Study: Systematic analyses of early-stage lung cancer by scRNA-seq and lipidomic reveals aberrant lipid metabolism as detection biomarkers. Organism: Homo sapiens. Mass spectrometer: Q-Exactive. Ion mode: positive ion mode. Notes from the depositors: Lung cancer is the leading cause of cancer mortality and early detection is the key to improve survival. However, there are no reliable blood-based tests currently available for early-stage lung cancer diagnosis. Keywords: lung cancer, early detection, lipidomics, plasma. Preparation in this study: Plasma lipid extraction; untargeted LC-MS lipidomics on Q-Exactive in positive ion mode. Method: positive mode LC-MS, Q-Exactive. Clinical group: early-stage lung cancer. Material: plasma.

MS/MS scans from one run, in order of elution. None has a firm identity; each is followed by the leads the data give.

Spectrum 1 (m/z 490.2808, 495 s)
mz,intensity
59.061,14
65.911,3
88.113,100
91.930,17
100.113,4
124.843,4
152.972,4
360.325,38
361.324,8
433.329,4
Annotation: Small ions: 88.113 C5H14N+, 59.061 C2H7N2+. No formula scored well. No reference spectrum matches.

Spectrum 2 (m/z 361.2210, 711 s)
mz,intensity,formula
57.071,2,
80.949,3,
91.929,9,
91.935,3,
129.018,100,C5H5O4+
139.003,6,
157.013,6,C6H5O5+
185.081,52,C9H13O4+
259.154,10,C13H23O5+
301.142,10,
Annotation: Likely Tributyl citrate, CCCCOC(=O)CC(O)(CC(=O)OCCCC)C(=O)OCCCC or a close isomer (C18H32O7, [M+H]+). Class: Carboxylic acids and derivatives.
Ranked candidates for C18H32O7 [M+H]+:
- Tributyl citrate, CCCCOC(=O)CC(O)(CC(=O)OCCCC)C(=O)OCCCC (44%)
- tris(2-methylpropyl) 2-hydroxypropane-1,2,3-tricarboxylate, CC(C)COC(=O)CC(O)(CC(=O)OCC(C)C)C(=O)OCC(C)C (5%)
- other (51%)

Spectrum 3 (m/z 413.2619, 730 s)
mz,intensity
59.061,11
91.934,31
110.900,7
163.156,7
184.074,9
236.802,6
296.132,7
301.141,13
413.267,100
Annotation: Small ions: 163.156 C6H19N4O+, 59.061 C2H7N2+. No formula scored well. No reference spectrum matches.

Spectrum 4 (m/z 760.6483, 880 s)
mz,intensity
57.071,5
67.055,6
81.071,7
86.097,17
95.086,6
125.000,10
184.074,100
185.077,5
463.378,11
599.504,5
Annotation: Small ions: 95.086 C7H11+, 86.097 C5H12N+, 81.071 C6H9+, 67.055 C5H7+. No formula scored well. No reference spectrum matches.
